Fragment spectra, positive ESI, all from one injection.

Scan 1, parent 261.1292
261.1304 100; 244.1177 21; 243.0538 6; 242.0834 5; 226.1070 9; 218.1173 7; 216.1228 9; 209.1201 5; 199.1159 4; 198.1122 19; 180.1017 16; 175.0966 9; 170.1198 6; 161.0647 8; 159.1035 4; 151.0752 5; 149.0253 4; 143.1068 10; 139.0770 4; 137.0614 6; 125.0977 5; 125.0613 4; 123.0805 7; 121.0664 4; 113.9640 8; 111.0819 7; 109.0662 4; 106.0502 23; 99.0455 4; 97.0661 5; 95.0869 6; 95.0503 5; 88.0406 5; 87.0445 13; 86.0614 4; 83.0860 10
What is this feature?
Best ion formula, uncertain: C10H22NaO6+. This ion alone may not settle the call. It comes off at 94 s.

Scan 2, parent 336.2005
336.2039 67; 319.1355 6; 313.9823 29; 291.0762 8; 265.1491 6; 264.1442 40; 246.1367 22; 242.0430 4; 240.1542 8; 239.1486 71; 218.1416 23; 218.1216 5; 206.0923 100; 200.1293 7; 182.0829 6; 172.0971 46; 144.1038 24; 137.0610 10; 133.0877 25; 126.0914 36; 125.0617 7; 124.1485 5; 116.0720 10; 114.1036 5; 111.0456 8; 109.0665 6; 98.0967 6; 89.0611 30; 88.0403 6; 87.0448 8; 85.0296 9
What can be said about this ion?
By mass alone: 172.0971 C8H14NO3+, 126.0914 C7H12NO+, 98.0967 C6H12N+, 87.0448 C4H7O2+. It comes off at 38 s.

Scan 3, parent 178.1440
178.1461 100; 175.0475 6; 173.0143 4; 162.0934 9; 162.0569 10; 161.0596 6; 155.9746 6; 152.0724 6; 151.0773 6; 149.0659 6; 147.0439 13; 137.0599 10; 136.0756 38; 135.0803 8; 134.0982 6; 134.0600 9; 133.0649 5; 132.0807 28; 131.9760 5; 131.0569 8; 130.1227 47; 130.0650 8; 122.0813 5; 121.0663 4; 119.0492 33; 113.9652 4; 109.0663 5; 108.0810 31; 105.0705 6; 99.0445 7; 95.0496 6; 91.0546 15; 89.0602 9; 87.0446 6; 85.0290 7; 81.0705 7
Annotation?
Losses from the precursor: C4H8 to 122.0813. By mass alone: 130.1227 C7H16NO+, 122.0813 C4H12NO3+, 89.0602 C4H9O2+. Often a marker: 89.0602 (polyethylene glycol unit); isomers are possible. It comes off at 34 s.

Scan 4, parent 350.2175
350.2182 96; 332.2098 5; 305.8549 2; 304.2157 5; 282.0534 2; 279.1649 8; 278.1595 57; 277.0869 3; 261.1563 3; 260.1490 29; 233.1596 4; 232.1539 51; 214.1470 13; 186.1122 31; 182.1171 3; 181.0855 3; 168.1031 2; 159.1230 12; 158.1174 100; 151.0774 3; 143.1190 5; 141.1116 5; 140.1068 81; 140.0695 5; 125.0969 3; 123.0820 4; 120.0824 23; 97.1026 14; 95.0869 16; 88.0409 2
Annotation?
Candidate ion formulas, none certain: C16H32NO7+, score 0.92. The first would be C16H31NO7 as [M+H]+. If C16H32NO7+: fragments: 278.1595 C12H24NO6+, 260.1490 C12H22NO5+, 232.1539 C11H22NO4+, 186.1122 C9H16NO3+, 158.1174 C8H16NO2+, 140.1068 C8H14NO+. It comes off at 70 s.

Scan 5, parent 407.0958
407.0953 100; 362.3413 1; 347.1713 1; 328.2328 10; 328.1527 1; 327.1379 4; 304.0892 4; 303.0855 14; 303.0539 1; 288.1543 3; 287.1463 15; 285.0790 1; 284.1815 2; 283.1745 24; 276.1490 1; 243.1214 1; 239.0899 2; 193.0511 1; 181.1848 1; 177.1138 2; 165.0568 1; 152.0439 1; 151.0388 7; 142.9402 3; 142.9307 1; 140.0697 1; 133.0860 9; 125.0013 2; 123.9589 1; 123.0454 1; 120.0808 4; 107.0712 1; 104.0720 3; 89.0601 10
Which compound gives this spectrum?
By mass alone: 120.0808 C8H10N+, 89.0601 C4H9O2+. Often a marker: 120.0808 (phenylalanine immonium), 89.0601 (polyethylene glycol unit); isomers are possible. It comes off at 75 s.

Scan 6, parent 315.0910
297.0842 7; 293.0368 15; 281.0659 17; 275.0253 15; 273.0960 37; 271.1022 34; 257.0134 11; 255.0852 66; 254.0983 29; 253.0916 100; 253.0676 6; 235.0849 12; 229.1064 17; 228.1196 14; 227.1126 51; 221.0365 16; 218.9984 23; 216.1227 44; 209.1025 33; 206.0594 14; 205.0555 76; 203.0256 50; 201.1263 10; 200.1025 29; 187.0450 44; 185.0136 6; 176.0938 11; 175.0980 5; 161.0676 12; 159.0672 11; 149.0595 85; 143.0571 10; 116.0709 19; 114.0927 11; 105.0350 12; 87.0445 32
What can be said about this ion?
Candidate ion formulas, none certain: C9H16N4NaO7+, score 0.21. Losses from the precursor: CO2 to 271.1022. By mass alone: 87.0445 C4H7O2+. It comes off at 52 s.

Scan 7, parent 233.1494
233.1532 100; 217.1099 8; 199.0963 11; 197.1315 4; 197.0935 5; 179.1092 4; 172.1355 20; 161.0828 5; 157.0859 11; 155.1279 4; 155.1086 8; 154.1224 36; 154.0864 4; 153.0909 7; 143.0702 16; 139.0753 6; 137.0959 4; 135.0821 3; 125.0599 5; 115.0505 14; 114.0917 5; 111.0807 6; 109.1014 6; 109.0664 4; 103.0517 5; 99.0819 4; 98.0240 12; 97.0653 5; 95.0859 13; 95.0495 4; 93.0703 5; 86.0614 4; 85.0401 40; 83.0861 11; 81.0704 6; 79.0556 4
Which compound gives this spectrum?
By mass alone: 115.0505 C4H7N2O2+, 114.0917 C6H12NO+, 111.0807 C7H11O+, 97.0653 C6H9O+, 95.0859 C7H11+, 85.0401 C3H5N2O+, 83.0861 C6H11+, 81.0704 C6H9+. It comes off at 102 s.

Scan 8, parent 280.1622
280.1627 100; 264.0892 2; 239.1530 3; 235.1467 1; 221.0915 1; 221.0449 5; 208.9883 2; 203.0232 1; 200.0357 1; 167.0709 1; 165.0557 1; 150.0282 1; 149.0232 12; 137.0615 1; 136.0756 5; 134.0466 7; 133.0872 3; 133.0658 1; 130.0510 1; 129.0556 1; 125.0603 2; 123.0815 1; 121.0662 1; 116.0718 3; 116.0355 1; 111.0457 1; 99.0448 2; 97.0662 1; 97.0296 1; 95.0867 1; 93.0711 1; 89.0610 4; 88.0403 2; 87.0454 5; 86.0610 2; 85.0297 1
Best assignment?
By mass alone: 125.0603 C7H9O2+, 99.0448 C5H7O2+. It comes off at 47 s.

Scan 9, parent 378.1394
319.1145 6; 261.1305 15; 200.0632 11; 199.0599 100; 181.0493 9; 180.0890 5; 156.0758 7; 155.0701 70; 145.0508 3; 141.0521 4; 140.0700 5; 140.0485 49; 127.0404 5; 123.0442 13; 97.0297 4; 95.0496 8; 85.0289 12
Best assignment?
[M+NH4]+ of C15H20O10; probably Glucosyringic acid, COc1cc(C(=O)O)cc(OC)c1OC1OC(CO)C(O)C(O)C1O or a near isomer. Likely class: Tannins. This scan alone may not settle the call. Estimated probability 0.86. It comes off at 61 s.
Candidates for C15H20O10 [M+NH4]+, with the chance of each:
  32% Glucosyringic acid, COc1cc(C(=O)O)cc(OC)c1OC1OC(CO)C(O)C(O)C1O
  16% Benzoic acid + 1O, 2MeO, O-Hex, COc1cc(C(=O)OC2OC(CO)C(O)C(O)C2O)cc(OC)c1O
  52% other

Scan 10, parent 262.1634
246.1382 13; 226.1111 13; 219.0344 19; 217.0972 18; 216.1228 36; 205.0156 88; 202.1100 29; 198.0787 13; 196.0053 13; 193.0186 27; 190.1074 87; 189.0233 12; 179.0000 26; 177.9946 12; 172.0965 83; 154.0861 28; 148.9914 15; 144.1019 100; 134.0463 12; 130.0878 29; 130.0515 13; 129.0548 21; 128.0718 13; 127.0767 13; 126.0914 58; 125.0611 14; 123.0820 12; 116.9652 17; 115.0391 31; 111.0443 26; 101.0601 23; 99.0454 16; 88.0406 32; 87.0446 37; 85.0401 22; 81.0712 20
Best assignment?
Losses from the precursor: C2H6O to 216.1228. By mass alone: 144.1019 C7H14NO2+, 129.0548 C6H9O3+, 126.0914 C7H12NO+, 115.0391 C5H7O3+, 101.0601 C5H9O2+, 85.0401 C3H5N2O+. It comes off at 38 s.

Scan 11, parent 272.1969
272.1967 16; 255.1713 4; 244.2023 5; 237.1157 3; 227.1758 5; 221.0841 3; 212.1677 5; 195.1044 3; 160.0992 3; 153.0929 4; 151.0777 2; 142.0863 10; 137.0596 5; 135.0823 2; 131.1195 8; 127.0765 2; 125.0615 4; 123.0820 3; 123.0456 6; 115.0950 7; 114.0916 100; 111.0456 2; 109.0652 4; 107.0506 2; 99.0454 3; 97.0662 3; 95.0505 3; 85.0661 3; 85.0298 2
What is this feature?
Candidate ion formulas, none certain: C13H26N3O3+, score 0.54. The first would be C13H25N3O3 as [M+H]+. If C13H26N3O3+: assigned ions: 244.2023 C12H26N3O2+, 227.1758 C12H23N2O2+, 142.0863 C7H12NO2+, 114.0916 C6H12NO+. It comes off at 89 s.

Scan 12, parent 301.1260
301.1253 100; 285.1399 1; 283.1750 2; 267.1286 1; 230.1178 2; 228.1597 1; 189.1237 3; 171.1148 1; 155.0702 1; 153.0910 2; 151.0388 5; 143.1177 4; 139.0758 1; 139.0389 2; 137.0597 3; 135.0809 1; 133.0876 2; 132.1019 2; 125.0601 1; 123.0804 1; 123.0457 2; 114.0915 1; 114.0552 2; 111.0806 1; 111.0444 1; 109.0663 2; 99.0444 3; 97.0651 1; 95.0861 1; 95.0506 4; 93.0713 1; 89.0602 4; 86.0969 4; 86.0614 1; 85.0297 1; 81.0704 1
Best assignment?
By mass alone: 135.0809 C9H11O+, 132.1019 C6H14NO2+, 114.0915 C6H12NO+, 114.0552 C5H8NO2+, 99.0444 C5H7O2+, 97.0651 C6H9O+, 89.0602 C4H9O2+, 86.0969 C5H12N+. Often a marker: 89.0602 (polyethylene glycol unit), 86.0969 (leucine or isoleucine immonium); isomers are possible. It comes off at 117 s.

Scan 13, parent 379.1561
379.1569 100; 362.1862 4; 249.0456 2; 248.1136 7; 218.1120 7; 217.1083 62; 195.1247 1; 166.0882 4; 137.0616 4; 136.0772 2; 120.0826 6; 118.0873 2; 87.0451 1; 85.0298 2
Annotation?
C14H28NaO10+; most likely C14H28O10 as [M+Na]+. No structure assigned. Estimated probability 0.87. It comes off at 36 s.
Candidates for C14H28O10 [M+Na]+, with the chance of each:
  48% OCCOCCOCCOCCOC1OC(CO)C(O)C(O)C1O
  52% other

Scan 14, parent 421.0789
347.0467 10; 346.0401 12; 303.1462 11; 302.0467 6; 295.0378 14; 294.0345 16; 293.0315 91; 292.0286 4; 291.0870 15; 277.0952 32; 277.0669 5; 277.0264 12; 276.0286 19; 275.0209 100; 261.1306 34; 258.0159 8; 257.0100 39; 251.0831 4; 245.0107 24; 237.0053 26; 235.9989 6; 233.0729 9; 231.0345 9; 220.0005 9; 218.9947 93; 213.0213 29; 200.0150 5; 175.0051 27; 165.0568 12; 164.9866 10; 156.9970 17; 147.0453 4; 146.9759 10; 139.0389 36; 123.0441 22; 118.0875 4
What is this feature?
Losses from the precursor: C6H10O4 to 275.0209. By mass alone: 123.0441 C7H7O2+. It comes off at 54 s.

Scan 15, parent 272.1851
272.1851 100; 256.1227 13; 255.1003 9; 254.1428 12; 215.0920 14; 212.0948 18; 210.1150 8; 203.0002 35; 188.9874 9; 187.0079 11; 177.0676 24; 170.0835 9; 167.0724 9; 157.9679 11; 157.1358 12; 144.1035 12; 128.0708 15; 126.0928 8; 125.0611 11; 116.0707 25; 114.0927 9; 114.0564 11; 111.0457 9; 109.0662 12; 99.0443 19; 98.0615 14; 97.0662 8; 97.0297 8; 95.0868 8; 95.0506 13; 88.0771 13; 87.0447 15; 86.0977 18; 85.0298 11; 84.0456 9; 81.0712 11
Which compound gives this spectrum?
Fragments: 128.0708 C6H10NO2+, 116.0707 C5H10NO2+, 99.0443 C5H7O2+, 87.0447 C4H7O2+. Best ion formula, uncertain: C14H26NO4+. It comes off at 34 s.

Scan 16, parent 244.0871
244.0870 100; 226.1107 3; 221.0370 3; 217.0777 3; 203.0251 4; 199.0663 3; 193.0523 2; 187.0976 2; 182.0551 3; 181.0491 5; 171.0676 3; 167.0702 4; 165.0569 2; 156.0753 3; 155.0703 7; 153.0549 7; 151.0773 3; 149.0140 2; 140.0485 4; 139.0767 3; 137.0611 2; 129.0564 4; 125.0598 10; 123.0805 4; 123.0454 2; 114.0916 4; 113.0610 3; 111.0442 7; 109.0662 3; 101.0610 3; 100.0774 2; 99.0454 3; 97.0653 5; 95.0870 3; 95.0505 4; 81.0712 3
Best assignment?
Losses from the precursor: HCN to 217.0777, CH3NO to 199.0663. By mass alone: 97.0653 C6H9O+. It comes off at 66 s.

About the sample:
Source given for the study: environmental samples
Acquired on: Q Exactive
Extract: 50% ethanol swab
Material: surface swab
Setting: roommates apartment
Project: MS Human Habitat Group 4
